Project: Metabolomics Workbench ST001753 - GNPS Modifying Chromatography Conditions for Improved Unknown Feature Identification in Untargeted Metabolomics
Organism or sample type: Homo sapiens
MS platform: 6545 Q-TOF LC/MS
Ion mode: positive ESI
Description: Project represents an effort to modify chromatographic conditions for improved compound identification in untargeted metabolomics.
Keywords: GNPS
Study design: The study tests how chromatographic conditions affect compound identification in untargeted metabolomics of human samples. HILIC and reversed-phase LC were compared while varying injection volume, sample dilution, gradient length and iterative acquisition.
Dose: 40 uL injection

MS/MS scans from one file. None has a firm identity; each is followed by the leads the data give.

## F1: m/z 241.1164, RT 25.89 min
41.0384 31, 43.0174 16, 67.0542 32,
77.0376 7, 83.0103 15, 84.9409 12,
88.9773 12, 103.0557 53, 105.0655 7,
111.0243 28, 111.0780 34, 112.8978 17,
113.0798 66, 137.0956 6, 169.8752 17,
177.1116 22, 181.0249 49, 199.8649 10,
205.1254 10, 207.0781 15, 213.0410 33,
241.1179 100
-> Small ions: 137.0956 C9H13O+, 105.0655 C3H9N2O2+, 67.0542 C5H7+, 43.0174 C2H3O+, 41.0384 C3H5+.

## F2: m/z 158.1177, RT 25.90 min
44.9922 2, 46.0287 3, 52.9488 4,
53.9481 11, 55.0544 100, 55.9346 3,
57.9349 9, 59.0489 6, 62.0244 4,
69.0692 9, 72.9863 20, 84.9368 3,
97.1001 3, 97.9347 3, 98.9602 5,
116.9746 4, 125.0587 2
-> Best ion formula, uncertain: C8H16NO2+.
Peak assignments: 55.0544 C4H7+ | 59.0489 C3H7O+ (C5H9NO lost) | 62.0244 CH4NO2+ (C7H12 lost) | 69.0692 C5H9+ (C3H7NO2 lost)

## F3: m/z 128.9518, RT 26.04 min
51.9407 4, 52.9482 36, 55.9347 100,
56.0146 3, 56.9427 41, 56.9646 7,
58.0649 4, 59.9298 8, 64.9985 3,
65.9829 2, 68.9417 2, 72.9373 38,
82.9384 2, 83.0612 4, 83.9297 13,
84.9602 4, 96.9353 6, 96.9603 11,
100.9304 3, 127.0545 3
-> Reads as inorganic or metal-containing ion.

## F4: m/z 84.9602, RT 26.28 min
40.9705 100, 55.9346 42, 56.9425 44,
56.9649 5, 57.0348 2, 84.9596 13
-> Reads as inorganic or metal-containing ion.

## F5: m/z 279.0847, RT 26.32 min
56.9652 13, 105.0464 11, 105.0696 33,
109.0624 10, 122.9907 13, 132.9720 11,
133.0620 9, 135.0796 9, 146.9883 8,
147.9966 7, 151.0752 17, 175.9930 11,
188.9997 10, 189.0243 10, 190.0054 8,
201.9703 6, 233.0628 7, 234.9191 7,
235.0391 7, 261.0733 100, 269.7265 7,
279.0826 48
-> Best ion formula, uncertain: C12H16NaO6+.
Peak assignments: 105.0696 C8H9+ | 109.0624 C5H10NaO+ | 133.0620 C7H10NaO+ | 135.0796 C9H11O+ | 151.0752 C9H11O2+ | 261.0733 C12H14NaO5+ (H2O lost) | 279.0826 C12H16NaO6+ precursor

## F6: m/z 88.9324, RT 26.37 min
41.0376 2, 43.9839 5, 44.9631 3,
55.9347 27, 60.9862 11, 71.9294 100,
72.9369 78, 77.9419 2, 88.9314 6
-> Reads as inorganic or metal-containing ion.

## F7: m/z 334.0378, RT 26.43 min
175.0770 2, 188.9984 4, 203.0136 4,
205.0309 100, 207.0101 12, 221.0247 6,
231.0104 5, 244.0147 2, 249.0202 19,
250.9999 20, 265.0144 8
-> Likely iron adduct ion: FeC14H16NO5+.

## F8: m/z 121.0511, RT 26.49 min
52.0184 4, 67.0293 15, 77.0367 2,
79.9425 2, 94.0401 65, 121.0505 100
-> Likely Purine, c1ncc2nc[nH]c2n1 (C5H4N4, [M+H]+).
Peak assignments: 52.0184 C3H2N+ (C2H3N3 lost) | 67.0293 C3H3N2+ (C2H2N2 lost) | 94.0401 C4H4N3+ (HCN lost) | 121.0505 C5H5N4+ precursor
Candidates for C5H4N4 [M+H]+, with the chance of each: Purine, c1ncc2nc[nH]c2n1 0.85 | other 0.15

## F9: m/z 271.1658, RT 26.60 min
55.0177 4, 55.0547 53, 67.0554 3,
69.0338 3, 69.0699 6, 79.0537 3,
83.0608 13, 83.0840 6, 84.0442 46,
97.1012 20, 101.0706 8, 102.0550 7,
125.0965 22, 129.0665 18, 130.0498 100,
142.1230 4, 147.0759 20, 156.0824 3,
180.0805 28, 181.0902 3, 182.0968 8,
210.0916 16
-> Likely the lipid FA 8:1 amide of glutamine (C13H22N2O4, [M+H]+).
Peak assignments: 55.0547 C4H7+ | 69.0699 C5H9+ | 83.0608 C4H7N2+ | 84.0442 C4H6NO+ | 97.1012 C7H13+ | 101.0706 C4H9N2O+ | 102.0550 C4H8NO2+ | 125.0965 C8H13O+ | 129.0665 C5H9N2O2+ | 130.0498 C5H8NO3+ | 142.1230 C8H16NO+ | 147.0759 C5H11N2O3+ | 182.0968 C13H12N+ (H11NO4 lost)

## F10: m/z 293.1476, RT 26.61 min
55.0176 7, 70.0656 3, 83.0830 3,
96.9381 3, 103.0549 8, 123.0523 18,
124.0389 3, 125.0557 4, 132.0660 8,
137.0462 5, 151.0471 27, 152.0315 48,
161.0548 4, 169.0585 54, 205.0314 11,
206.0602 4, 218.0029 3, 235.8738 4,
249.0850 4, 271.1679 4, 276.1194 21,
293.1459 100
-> A weak lead: FA 8:1 amide of glutamine, C13H22N2O4, [M+Na]+.
Peak assignments: 55.0176 C3H3O+ | 70.0656 C4H8N+ | 103.0549 C8H7+ | 123.0523 C4H8N2NaO+ | 124.0389 C6H6NO2+ | 132.0660 C5H10NO3+ | 151.0471 C5H8N2NaO2+ | 152.0315 C5H7NNaO3+ | 161.0548 C5H9N2O4+ | 169.0585 C5H10N2NaO3+ | 249.0850 C10H14N2NaO4+ (C3H8 lost) | 293.1459 C13H22N2NaO4+ precursor

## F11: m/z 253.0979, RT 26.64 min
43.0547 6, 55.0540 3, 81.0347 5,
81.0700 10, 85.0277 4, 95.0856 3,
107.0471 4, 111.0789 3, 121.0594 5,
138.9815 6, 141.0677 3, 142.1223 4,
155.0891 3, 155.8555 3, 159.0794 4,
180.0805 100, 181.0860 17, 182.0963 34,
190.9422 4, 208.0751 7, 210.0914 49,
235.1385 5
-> [M+H]+ of C15H12N2O2; best candidate, uncertain: Oxcarbazepine, NC(=O)N1c2ccccc2CC(=O)c2ccccc21. Class: Benzazepines.
Peak assignments: 43.0547 C3H7+ | 85.0277 C4H5O2+ | 180.0805 C13H10N+ (C2H3NO2 lost) | 182.0963 C13H12N+ (C2HNO2 lost) | 208.0751 C14H10NO+ (CH3NO lost) | 210.0914 C14H12NO+ (HNCO lost)
Candidates for C15H12N2O2 [M+H]+, with the chance of each: Oxcarbazepine, NC(=O)N1c2ccccc2CC(=O)c2ccccc21 0.58 | Carbamazepine-10,11-epoxide, NC(=O)N1c2ccccc2C2OC2c2ccccc21 0.19 | other 0.23

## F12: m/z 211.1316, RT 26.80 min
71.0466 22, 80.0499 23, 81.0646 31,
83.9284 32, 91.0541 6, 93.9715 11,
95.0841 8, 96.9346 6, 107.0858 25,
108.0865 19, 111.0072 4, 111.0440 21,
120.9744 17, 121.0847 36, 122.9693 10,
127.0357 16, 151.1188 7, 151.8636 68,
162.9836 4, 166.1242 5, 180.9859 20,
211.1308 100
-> Small ions: 111.0440 C6H7O2+, 111.0072 C5H3O3+, 107.0858 C8H11+, 91.0541 C7H7+.

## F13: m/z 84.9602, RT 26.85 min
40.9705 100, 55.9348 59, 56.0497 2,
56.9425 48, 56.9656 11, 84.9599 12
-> Reads as inorganic or metal-containing ion.

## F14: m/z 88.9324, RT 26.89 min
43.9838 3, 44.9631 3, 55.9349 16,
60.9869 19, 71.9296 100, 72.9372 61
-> Reads as inorganic or metal-containing ion.

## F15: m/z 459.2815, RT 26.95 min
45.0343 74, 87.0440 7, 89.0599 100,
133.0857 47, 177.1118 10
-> Likely decaethylene glycol, OCCOCCOCCOCCOCCOCCOCCOCCOCCOCCO (C20H42O11, [M+H]+). Class: Organooxygen compounds.
Peak assignments: 45.0343 C2H5O+ | 87.0440 C4H7O2+ | 89.0599 C4H9O2+ (*CCOCCO) | 133.0857 C6H13O3+ (*CCOCCOCCO) | 177.1118 C8H17O4+ (*CCOCCOCCOCCO)
Candidates for C20H42O11 [M+H]+, with the chance of each: decaethylene glycol, OCCOCCOCCOCCOCCOCCOCCOCCOCCOCCO 0.81 | other 0.19

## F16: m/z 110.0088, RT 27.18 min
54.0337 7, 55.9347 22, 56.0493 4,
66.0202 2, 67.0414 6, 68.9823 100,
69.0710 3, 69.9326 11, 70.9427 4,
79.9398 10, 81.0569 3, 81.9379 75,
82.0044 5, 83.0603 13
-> Reads as inorganic or metal-containing ion.

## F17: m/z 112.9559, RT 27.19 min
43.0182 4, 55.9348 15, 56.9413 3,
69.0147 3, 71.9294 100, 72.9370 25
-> Reads as inorganic or metal-containing ion.

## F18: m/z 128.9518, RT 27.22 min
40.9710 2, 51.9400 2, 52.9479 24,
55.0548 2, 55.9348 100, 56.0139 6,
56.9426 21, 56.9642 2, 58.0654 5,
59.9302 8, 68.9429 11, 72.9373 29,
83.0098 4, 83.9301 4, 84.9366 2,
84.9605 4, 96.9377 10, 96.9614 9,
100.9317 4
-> Reads as inorganic or metal-containing ion.

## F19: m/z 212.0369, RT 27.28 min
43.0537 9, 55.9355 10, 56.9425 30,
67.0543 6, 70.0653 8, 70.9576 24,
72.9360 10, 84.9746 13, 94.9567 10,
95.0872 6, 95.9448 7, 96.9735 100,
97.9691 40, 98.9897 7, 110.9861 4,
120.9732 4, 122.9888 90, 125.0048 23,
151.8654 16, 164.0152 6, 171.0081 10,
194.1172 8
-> Reads as inorganic or metal-containing ion.

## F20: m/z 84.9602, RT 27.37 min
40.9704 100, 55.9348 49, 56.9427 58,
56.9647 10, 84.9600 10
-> Reads as inorganic or metal-containing ion.

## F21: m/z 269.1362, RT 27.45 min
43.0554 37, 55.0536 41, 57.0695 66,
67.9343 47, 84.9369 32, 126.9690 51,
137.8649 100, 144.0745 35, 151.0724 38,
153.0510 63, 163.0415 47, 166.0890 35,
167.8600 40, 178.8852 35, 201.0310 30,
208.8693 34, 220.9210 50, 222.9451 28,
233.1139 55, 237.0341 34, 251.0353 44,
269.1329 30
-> Best ion formula, uncertain: C12H22NaO5+. This spectrum alone may not be enough to confirm it. Some main peaks are unassigned, so the spectrum may be mixed.

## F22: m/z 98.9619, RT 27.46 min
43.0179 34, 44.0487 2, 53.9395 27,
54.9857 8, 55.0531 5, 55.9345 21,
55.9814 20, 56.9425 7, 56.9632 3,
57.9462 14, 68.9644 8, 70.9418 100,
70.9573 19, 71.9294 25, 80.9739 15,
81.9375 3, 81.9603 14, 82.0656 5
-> Reads as inorganic or metal-containing ion.
